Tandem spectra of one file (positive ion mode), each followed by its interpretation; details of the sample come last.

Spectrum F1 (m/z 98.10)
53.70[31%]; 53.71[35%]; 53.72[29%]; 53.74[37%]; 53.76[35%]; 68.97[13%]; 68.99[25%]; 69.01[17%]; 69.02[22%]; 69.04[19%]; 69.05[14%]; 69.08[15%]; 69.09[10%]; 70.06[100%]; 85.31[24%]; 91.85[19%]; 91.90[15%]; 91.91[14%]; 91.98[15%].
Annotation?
Tentative composition C6H12N+. Possibly formed in the source. RT = 63 s

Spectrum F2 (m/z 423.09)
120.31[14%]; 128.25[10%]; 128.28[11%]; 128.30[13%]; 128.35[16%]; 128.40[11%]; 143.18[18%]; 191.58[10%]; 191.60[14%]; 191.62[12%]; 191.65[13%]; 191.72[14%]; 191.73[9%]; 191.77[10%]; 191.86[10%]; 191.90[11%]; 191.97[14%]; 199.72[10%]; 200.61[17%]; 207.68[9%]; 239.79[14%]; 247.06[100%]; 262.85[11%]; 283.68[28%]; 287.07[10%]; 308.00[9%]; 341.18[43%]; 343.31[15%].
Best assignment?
Tentative composition C14H24KO12+. Another ion of the same compound would help confirm this. RT = 85 s

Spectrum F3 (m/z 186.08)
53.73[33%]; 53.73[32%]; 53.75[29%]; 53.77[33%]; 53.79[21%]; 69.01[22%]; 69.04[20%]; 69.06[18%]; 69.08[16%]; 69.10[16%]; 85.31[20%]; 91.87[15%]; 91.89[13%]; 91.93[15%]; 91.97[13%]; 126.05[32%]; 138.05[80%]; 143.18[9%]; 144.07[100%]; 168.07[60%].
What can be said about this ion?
Tentative composition C8H12NO4+. A better scan would help confirm this. RT = 113 s

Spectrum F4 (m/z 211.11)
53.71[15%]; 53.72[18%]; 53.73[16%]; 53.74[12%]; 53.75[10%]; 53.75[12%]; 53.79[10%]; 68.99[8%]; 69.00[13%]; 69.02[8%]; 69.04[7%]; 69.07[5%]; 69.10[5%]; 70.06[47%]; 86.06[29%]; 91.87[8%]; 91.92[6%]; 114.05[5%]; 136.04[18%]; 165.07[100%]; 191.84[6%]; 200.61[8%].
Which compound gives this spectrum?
C10H15N2O3+; most likely C10H14N2O3 as [M+H]+. No structure assigned. A better scan would help confirm this. (p = 0.82). RT = 117 s.
Possible structures for C10H14N2O3 [M+H]+ (probability): Cyclic-Pro-hyp, O=C1C2CC(O)CN2C(=O)C2CCCN12, p=0.30 | C=CCC1C(=O)N2CCCC2C(=O)N1O, p=0.04 | something else, p=0.66

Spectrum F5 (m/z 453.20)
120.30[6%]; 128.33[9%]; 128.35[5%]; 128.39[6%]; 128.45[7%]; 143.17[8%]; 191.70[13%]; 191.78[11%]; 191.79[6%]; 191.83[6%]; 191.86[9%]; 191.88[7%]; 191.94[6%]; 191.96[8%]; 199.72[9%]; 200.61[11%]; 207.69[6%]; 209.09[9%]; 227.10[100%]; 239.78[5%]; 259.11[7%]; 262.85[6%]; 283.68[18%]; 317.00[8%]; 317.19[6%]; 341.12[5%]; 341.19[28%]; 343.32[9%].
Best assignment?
Tentative composition C20H29N4O8+. Another ion of the same compound would help confirm this. (p = 0.71). RT = 145 s

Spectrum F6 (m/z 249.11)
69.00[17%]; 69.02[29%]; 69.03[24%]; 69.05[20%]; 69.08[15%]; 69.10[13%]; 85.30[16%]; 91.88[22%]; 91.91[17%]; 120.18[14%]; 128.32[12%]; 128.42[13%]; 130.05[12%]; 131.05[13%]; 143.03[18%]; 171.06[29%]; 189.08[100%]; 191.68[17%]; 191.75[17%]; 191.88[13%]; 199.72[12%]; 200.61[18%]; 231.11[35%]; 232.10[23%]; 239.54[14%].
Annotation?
Tentative composition C12H18NaO4+. Another ion of the same compound would help confirm this. RT = 244 s

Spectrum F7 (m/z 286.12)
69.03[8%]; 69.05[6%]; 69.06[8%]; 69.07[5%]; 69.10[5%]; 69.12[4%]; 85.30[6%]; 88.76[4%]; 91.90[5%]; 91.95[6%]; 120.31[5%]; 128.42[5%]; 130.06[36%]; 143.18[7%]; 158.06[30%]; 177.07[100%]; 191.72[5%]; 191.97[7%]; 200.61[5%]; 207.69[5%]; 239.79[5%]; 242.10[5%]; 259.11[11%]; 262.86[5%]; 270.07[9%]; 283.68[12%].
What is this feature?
Tentative composition C15H16N3O3+. Another ion of the same compound would help confirm this. RT = 314 s

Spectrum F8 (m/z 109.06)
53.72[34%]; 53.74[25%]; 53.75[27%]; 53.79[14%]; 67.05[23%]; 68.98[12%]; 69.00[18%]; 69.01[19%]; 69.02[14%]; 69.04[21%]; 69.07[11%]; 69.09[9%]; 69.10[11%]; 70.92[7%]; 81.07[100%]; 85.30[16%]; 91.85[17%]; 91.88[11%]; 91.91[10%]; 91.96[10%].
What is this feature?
Composition C7H9O+; not identified further. A better scan would help confirm this. RT = 334 s

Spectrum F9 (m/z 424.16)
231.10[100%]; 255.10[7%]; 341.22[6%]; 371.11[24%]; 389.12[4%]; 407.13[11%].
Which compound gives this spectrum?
Tentative composition C20H26NO9+. A better scan would help confirm this. (p = 0.78). RT = 361 s

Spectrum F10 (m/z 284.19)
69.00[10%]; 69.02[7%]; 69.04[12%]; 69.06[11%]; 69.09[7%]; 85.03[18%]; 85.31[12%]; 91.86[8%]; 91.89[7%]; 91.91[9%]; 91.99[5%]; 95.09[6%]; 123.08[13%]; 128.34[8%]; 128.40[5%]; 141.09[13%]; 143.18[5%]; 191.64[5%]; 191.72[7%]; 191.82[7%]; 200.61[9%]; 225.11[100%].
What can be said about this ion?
Composition C15H26NO4+; not identified further. A better scan would help confirm this. (p = 0.95). RT = 361 s

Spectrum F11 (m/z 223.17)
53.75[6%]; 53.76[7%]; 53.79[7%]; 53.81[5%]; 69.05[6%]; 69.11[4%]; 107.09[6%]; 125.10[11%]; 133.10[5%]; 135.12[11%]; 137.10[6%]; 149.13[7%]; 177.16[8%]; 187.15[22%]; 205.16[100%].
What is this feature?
Tentative composition C14H23O2+. Another ion of the same compound would help confirm this. (p = 0.77). RT = 394 s

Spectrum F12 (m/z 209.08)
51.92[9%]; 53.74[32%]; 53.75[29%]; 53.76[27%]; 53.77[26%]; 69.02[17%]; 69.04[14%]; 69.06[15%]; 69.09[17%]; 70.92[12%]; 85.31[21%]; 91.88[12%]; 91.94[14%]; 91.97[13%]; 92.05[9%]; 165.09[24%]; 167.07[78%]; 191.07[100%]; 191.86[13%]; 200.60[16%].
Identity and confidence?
Tentative composition C11H13O4+. Another ion of the same compound would help confirm this. RT = 415 s

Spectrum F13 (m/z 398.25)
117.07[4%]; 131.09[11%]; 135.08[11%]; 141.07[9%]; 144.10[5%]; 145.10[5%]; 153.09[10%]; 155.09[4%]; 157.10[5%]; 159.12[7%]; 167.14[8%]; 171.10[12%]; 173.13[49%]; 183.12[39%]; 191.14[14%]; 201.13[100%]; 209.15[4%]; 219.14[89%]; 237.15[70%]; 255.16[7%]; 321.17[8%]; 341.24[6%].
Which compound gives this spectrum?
Tentative composition C21H36NO6+. A better scan would help confirm this. (p = 0.78). RT = 431 s

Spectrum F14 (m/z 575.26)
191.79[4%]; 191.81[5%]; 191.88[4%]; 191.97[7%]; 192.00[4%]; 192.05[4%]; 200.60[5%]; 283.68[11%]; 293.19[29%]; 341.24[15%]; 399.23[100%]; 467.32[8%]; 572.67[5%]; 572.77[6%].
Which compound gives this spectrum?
Tentative composition C29H44NaO8S+. Another ion of the same compound would help confirm this. (p = 0.72). RT = 434 s

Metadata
Organism or sample type: Homo sapiens
Instrument: LTQ Orbitrap
Study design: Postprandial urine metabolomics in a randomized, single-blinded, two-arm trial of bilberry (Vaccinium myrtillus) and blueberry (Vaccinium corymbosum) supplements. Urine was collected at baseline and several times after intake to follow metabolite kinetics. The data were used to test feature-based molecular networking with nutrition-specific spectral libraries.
Method: positive ionization, DDA, LTQ Orbitrap
Treatment: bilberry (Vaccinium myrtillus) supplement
Time: 0 min
Material: urine
Data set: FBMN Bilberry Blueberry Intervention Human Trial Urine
